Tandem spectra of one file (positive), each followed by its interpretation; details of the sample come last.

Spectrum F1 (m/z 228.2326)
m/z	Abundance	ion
85.102	754	C6H13+
97.100	171	C7H13+
99.118	851	C7H15+
113.133	467	C8H17+
127.147	888	C9H19+
129.946	150
146.935	157
169.195	999	C12H25+ loss of C2H5NO
200.983	155
210.086	181
Which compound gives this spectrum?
Ion formula C14H30NO+; adduct and structure open. This scan alone may not settle the call. Estimated probability 0.95. It comes off at 6.5 min.

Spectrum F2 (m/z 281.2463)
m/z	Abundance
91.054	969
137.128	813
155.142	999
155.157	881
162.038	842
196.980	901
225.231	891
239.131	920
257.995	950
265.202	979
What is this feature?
Tentative composition C18H33O2+. This scan alone may not settle the call. It comes off at 6.7 min.

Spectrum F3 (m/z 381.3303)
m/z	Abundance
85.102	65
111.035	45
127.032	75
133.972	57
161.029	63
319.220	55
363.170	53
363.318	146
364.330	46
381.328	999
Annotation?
Losses from the precursor: H2O to 363.318. Formula: undetermined. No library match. It comes off at 6.7 min.

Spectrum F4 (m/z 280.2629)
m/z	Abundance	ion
109.100	44	C8H13+
114.093	50
123.081	47	C8H11O+
137.134	45
156.139	64	C9H18NO+
198.185	59	C12H24NO+ loss of C6H10
245.228	166
263.237	414	C18H31O+ loss of NH3
264.243	108
280.263	999	C18H34NO+ (precursor)
What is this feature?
Probably FA 18:2 amide, C18H33NO, as [M+H]+. Estimated probability 0.88. It comes off at 6.8 min.

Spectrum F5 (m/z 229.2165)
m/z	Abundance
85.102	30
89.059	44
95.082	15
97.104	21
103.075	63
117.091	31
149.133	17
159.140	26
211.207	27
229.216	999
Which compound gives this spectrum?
Ion formula C14H29O2+; adduct and structure open. It comes off at 6.9 min.

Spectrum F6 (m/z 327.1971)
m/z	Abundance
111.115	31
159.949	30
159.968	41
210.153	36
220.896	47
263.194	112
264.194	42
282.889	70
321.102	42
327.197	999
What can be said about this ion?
Tentative composition C21H27O3+. This scan alone may not settle the call. It comes off at 6.4 min.

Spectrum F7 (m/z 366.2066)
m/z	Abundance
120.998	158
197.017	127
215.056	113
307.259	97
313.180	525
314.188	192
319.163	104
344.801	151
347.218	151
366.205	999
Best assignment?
Tentative composition C18H33NNaO3S+. This ion alone may not settle the call. It comes off at 6.5 min.

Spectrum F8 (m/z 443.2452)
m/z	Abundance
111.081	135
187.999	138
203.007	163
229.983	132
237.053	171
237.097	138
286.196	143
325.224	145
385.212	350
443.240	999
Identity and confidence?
Formula: undetermined. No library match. It comes off at 6.8 min.

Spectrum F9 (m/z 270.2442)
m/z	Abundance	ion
83.085	82	C6H11+
95.087	62
99.116	44	C7H15+
109.099	52
211.205	508	C14H27O+ loss of C2H5NO
229.216	999	C14H29O2+ loss of C2H3N
230.215	149
247.228	123
248.227	64
270.243	67	C16H32NO2+ (precursor)
What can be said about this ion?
Tentative composition C16H32NO2+. Estimated probability 0.84. It comes off at 6.9 min.

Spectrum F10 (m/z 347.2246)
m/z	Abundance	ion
89.006	164	C3H5OS+
99.117	290	C7H15+
113.130	150
120.995	764	C3H5O3S+
127.148	145	C9H19+
161.026	772	C6H9O3S+
169.194	572	C12H25+
241.216	767	C15H29O2+
289.183	239	C15H29O3S+ loss of C3H6O
347.224	999	C18H35O4S+ (precursor)
Best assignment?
Tentative composition C18H35O4S+. This scan alone may not settle the call. Estimated probability 0.77. It comes off at 6.5 min.
Candidates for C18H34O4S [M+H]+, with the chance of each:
- CCC(CC)COC(=O)CCSCCC(=O)OCC(CC)CC, p=0.08
- 3-[3-(10-methylundecoxy)-3-oxopropyl]sulfanylpropanoic acid, CC(C)CCCCCCCCCOC(=O)CCSCCC(=O)O, p=0.08
- hexyl 3-(3-hexoxy-3-oxopropyl)sulfanylpropanoate, CCCCCCOC(=O)CCSCCC(=O)OCCCCCC, p=0.07
- 3-(3-dodecoxy-3-oxopropyl)sulfanylpropanoic acid, CCCCCCCCCCCCOC(=O)CCSCCC(=O)O, p=0.03
- none of these, p=0.74

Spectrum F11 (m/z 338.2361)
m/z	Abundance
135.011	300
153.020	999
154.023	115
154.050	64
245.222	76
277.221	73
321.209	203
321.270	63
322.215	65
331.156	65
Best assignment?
Tentative composition C16H36NO4S+. This scan alone may not settle the call. It comes off at 6.7 min.

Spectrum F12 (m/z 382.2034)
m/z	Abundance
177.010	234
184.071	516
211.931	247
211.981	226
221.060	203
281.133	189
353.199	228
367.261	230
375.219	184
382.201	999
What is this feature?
Formula: undetermined. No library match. It comes off at 6.8 min.

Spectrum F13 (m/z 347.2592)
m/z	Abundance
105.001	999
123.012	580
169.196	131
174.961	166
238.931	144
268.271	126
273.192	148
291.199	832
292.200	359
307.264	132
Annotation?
Tentative composition C22H35O3+. Some main peaks are unassigned, so the spectrum may be mixed. It comes off at 7.0 min.

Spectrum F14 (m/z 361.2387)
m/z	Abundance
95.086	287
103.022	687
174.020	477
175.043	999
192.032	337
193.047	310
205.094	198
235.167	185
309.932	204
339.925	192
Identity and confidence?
Ion formula C22H33O4+; adduct and structure open. This scan alone may not settle the call. Some main peaks are unassigned, so the spectrum may be mixed. It comes off at 6.8 min.

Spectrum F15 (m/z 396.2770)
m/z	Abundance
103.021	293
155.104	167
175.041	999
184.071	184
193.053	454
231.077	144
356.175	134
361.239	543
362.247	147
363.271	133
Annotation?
Tentative composition C22H38NO5+. This scan alone may not settle the call. It comes off at 6.8 min.

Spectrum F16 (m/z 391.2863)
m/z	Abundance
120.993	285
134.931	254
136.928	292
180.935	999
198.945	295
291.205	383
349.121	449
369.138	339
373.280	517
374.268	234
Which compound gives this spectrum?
Formula: undetermined. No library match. It comes off at 6.9 min.

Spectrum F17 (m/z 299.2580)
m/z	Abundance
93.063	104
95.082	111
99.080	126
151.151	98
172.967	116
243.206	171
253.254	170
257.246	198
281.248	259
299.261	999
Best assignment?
Losses from the precursor: H2O to 281.248, C2H2O to 257.246. Formula: undetermined. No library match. It comes off at 6.5 min.

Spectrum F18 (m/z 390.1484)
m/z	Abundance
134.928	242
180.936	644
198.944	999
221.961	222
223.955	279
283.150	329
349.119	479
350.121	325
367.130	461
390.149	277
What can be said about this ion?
Formula: undetermined. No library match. It comes off at 6.9 min.

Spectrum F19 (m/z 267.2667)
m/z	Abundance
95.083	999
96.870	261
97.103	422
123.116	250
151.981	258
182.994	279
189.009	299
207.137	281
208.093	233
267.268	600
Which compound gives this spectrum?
Tentative composition C18H35O+. This scan alone may not settle the call. Some main peaks are unassigned, so the spectrum may be mixed. It comes off at 6.5 min.

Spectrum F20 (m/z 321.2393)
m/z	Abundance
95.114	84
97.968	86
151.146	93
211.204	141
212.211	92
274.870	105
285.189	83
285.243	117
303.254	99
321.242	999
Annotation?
Ion formula C18H34NaO3+; adduct and structure open. This ion alone may not settle the call. It comes off at 6.5 min.

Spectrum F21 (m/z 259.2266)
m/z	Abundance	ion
85.102	270	C6H13+
91.038	999	C3H7O3+
91.065	108
91.076	119	C4H11O2+
99.118	120
127.137	157
169.203	103
226.101	99
237.131	102
245.091	133
What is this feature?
Ion C15H31O3+, likely [M+H]+ of C15H30O3; structure open. Estimated probability 0.82. It comes off at 6.9 min.
Candidates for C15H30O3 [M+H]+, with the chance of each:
- dodecyl 2-hydroxypropanoate, CCCCCCCCCCCCOC(=O)C(C)O, p=0.30
- dodecyl 3-hydroxypropanoate, CCCCCCCCCCCCOC(=O)CCO, p=0.05
- none of these, p=0.65

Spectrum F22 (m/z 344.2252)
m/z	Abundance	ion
85.101	423	C6H13+
99.114	176
105.000	484	C3H5O2S+
113.132	377	C8H17+
123.010	244
158.026	999	C6H8NO2S+
169.193	336
176.042	209
241.217	308	C15H29O2+
344.225	467	C18H34NO3S+ (precursor)
Best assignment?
Tentative composition C18H34NO3S+. Estimated probability 0.66. It comes off at 6.5 min.

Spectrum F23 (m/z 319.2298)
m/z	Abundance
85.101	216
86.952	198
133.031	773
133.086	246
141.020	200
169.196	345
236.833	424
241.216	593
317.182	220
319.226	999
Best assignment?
Formula: undetermined. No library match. It comes off at 6.6 min.

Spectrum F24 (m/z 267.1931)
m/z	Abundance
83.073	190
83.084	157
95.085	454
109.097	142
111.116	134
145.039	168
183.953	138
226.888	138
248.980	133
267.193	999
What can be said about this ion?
Formula: undetermined. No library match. It comes off at 6.6 min.

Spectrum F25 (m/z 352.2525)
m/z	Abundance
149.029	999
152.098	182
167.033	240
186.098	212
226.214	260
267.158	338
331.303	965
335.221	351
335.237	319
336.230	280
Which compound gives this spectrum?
Tentative composition C17H38NO4S+. It comes off at 6.9 min.

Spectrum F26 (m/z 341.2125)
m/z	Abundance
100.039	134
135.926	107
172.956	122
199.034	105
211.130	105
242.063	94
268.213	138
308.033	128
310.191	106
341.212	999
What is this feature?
Tentative composition C22H29O3+. This scan alone may not settle the call. It comes off at 6.6 min.

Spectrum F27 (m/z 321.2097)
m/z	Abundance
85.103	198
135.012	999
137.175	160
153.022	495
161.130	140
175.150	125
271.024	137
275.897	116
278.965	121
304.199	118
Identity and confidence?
Tentative composition C16H33O4S+. It comes off at 6.8 min.

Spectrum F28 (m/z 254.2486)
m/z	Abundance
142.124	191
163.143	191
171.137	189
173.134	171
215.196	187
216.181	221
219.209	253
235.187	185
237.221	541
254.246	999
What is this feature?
Ion formula C16H32NO+; adduct and structure open. Some main peaks are unassigned, so the spectrum may be mixed. It comes off at 6.6 min.

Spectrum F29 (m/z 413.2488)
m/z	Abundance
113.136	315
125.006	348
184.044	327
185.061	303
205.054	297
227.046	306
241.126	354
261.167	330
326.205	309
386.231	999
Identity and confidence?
Formula: undetermined. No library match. It comes off at 6.9 min.

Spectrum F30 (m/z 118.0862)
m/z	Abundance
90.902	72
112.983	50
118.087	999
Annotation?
Tentative composition C5H12NO2+. This scan alone may not settle the call. It comes off at 6.8 min.

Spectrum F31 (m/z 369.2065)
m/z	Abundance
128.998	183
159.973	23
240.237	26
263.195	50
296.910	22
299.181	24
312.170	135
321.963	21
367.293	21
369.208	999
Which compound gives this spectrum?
Tentative composition C18H34NaO4S+. This ion alone may not settle the call. It comes off at 6.5 min.

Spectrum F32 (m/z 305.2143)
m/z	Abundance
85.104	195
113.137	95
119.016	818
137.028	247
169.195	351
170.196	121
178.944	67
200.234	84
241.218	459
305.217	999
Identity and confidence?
Ion formula C16H33O3S+; adduct and structure open. This scan alone may not settle the call. It comes off at 6.4 min.

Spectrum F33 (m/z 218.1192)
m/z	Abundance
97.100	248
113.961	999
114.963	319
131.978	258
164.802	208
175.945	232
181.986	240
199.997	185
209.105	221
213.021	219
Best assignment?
Formula: undetermined. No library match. It comes off at 6.6 min.

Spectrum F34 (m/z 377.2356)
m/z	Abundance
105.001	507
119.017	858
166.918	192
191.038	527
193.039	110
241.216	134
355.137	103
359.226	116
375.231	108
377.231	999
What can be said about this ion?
Losses from the precursor: H2O to 359.226. Formula: undetermined. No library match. It comes off at 6.6 min.

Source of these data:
Organism or sample type: Homo sapiens
Acquired on: maXis
Sample: method: C18 reverse phase, ESI positive, maXis; extract: methanol-water (4:1); dentition stage: Primary; clinical group: severe dental caries; material: saliva
Project: Children Saliva
Repository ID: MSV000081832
